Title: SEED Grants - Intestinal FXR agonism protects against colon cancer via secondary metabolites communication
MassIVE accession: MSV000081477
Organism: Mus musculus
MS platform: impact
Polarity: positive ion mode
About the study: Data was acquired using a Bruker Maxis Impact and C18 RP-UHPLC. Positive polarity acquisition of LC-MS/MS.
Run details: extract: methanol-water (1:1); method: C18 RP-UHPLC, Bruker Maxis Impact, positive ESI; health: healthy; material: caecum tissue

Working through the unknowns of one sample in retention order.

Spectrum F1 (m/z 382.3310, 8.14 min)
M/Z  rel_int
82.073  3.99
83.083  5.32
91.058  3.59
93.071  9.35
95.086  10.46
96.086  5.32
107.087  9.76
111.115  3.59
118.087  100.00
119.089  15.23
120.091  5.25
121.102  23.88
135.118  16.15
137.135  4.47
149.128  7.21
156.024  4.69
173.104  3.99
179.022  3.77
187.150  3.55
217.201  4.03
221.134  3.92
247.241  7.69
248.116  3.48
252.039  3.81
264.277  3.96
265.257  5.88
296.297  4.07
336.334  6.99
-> Tentatively the lipid FA 18:1 amide of valine (C23H43NO3, [M+H]+). Confidence 0.50.
Fragment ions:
135.118 = C10H15+
118.087 = C5H12NO2+
95.086 = C7H11+

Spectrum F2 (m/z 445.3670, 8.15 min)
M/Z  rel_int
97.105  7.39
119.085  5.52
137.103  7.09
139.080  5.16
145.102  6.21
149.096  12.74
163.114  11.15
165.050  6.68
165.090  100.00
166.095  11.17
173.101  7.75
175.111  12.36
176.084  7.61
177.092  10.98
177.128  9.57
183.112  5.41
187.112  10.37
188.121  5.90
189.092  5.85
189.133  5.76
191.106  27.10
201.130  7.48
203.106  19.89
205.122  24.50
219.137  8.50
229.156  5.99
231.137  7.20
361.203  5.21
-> Tentative composition C29H49O3+. Another ion of the same compound would help confirm this. Confidence 0.85.
Fragment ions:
205.122 = C13H17O2+
203.106 = C13H15O2+
191.106 = C12H15O2+
189.092 = C12H13O2+
187.112 = C13H15O+
177.128 = C12H17O+
165.090 = C10H13O2+
149.096 = C10H13O+
145.102 = C11H13+
119.085 = C9H11+

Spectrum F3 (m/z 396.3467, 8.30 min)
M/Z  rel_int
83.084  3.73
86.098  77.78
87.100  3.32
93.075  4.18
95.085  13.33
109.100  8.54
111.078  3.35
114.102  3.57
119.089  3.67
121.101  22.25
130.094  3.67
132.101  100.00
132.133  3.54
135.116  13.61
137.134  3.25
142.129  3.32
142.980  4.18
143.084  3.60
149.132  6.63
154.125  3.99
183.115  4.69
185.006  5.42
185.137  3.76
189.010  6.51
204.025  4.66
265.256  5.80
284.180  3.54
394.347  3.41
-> Ion formula C24H46NO3+; adduct and structure open. This scan alone may not settle the call.

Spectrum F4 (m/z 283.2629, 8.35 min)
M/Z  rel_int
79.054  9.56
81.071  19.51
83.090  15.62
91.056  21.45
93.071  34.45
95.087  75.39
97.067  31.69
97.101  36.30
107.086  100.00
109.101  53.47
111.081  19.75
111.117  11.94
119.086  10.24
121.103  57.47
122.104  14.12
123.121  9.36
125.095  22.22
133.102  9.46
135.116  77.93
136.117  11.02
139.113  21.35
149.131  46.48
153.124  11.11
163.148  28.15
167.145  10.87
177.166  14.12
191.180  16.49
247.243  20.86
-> Tentative composition C18H35O2+. This scan alone may not settle the call.

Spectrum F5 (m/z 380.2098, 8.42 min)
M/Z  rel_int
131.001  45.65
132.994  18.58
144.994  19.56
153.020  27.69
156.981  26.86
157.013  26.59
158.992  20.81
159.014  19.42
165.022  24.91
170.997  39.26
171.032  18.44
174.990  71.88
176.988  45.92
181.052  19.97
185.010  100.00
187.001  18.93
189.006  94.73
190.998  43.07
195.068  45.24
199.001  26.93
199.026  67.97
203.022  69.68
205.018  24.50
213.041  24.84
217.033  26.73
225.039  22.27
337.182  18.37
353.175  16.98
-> Likely metal adduct ion. Confidence 0.60.

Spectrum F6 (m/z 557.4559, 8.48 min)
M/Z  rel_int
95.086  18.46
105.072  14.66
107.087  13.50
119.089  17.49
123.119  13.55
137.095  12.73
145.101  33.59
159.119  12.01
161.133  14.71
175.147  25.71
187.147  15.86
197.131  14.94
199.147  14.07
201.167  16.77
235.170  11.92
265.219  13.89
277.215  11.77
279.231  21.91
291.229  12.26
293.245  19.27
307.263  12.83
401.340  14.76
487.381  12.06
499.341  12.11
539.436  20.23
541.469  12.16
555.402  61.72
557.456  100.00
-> Tentative composition C36H61O4+.

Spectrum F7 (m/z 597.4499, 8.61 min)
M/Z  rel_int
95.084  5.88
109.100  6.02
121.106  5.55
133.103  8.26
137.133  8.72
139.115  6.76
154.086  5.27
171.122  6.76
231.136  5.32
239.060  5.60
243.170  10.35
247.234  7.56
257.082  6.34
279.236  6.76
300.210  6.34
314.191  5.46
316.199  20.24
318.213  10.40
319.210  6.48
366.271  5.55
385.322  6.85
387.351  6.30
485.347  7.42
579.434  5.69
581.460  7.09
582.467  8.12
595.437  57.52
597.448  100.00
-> Low-mass fragments fit 154.086 C8H12NO2+.

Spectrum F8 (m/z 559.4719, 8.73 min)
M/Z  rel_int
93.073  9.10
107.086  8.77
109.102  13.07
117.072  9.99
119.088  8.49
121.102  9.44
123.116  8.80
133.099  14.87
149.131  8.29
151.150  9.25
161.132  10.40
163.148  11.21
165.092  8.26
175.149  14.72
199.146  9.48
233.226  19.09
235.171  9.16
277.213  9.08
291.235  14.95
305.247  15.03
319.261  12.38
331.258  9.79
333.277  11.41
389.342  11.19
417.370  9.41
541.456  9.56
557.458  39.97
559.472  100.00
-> Ion formula C36H63O4+; adduct and structure open.

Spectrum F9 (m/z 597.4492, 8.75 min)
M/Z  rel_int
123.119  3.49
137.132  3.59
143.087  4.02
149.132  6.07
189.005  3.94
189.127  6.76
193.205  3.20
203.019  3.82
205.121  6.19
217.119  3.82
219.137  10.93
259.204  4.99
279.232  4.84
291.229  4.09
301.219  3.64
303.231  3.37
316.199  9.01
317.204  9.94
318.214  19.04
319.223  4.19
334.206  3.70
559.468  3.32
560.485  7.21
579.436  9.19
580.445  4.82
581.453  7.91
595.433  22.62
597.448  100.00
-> Low-mass fragments fit 149.132 C11H17+.

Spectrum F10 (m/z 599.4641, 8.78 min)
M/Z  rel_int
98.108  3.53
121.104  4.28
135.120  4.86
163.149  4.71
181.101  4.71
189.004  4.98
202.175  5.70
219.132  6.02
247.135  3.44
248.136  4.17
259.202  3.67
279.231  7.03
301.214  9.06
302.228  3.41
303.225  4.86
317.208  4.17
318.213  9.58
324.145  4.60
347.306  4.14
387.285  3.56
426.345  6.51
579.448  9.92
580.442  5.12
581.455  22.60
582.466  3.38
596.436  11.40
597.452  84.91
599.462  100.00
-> Neutral losses: H2O to 581.455. Low-mass fragments fit 163.149 C12H19+.

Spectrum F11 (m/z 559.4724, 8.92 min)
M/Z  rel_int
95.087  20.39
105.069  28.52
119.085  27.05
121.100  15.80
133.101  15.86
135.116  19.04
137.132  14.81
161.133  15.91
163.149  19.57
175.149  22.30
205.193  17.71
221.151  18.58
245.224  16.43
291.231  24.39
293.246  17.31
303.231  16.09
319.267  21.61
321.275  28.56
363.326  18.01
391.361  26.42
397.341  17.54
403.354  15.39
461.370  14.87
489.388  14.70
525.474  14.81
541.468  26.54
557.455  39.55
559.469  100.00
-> Tentative composition C36H63O4+.

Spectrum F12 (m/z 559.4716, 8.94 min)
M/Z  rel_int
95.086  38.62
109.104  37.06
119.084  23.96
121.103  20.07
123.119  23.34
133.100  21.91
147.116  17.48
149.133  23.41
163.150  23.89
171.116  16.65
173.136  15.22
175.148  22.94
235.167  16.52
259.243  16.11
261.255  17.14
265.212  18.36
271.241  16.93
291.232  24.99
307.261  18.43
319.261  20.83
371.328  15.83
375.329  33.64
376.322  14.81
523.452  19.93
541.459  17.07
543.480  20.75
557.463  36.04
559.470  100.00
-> Ion formula C36H63O4+; adduct and structure open.

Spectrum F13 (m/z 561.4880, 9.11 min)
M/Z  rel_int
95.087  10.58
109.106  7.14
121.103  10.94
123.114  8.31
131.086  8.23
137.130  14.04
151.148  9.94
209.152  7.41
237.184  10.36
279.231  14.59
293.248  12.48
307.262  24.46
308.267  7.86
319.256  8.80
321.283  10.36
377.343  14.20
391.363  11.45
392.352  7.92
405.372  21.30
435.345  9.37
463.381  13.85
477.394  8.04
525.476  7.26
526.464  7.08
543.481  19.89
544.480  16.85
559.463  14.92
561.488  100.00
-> Tentative composition C36H65O4+.

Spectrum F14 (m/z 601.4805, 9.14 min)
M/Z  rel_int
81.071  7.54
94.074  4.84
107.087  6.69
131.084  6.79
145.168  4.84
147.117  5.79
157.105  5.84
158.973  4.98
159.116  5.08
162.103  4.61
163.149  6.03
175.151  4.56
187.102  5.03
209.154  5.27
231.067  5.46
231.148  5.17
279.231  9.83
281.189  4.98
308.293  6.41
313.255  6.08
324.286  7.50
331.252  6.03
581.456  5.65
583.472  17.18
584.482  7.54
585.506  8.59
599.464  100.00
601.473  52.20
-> Neutral losses: H2O to 583.472. Low-mass fragments fit 147.117 C11H15+.

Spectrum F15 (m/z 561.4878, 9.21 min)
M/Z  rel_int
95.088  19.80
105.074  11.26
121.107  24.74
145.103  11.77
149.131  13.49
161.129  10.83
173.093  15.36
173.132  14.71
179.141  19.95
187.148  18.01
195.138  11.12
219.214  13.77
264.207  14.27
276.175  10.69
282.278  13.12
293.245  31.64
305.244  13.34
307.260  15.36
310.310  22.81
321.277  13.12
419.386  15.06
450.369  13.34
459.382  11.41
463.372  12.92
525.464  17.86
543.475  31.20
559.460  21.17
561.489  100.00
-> Tentative composition C36H65O4+.

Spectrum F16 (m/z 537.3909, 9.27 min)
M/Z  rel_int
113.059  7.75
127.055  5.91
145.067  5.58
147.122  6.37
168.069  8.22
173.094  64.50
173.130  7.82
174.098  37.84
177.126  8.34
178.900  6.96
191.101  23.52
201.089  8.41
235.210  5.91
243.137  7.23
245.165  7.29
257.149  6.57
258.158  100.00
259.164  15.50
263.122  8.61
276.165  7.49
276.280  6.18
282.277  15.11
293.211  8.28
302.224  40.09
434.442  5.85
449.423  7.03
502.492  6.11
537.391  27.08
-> Ion formula C33H54NaO4+; adduct and structure open. Another ion of the same compound would help confirm this.

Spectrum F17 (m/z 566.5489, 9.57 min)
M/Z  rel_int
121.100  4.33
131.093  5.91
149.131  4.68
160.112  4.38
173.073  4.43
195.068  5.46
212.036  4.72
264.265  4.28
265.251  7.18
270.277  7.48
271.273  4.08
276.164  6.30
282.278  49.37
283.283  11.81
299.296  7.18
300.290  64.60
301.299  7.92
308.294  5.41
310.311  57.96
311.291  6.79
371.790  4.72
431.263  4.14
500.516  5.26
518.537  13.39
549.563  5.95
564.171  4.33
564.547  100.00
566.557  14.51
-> Tentative composition C36H72NO3+.

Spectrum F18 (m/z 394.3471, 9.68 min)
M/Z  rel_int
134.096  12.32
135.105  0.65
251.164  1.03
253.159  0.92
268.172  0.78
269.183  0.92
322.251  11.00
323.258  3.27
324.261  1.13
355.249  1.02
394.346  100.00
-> Ion formula C28H44N+; adduct and structure open. This scan alone may not settle the call.

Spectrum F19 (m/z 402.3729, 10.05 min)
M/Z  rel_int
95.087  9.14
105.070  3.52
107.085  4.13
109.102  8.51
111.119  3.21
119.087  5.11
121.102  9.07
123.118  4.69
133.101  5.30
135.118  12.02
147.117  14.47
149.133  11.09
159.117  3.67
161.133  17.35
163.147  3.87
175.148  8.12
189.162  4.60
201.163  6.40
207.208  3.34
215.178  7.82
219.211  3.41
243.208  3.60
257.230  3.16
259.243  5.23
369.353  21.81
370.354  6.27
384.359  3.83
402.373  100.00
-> C27H48NO+; most likely C27H47NO as [M+H]+. No structure assigned. Class: Steroids and steroid derivatives. Confidence 0.81.
Possible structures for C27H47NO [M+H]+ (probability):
CC(C)CCCC(C)C1CCC2C3CC=C4CC(NO)CCC4(C)C3CCC12C, p=0.28
CNC(C)CCCC(C)C1CCC2C3CC=C4CC(O)CCC4(C)C3CCC12C, p=0.06
CC(C)CCCC(C)C1CCC2C3CC=C4CC(ON)CCC4(C)C3CCC12C, p=0.05
CC(C)CCCC(C)C1CCC2C3CC(=NO)C4CCCCC4(C)C3CCC12C, p=0.04
not listed, p=0.57
Fragment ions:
402.373 = C27H48NO+ precursor
259.243 = C19H31+
219.211 = C16H27+
201.163 = C15H21+
175.148 = C13H19+
163.147 = C12H19+
161.133 = C12H17+
159.117 = C12H15+
149.133 = C11H17+
147.117 = C11H15+
133.101 = C10H13+
123.118 = C9H15+
121.102 = C9H13+
109.102 = C8H13+
107.085 = C8H11+
105.070 = C8H9+
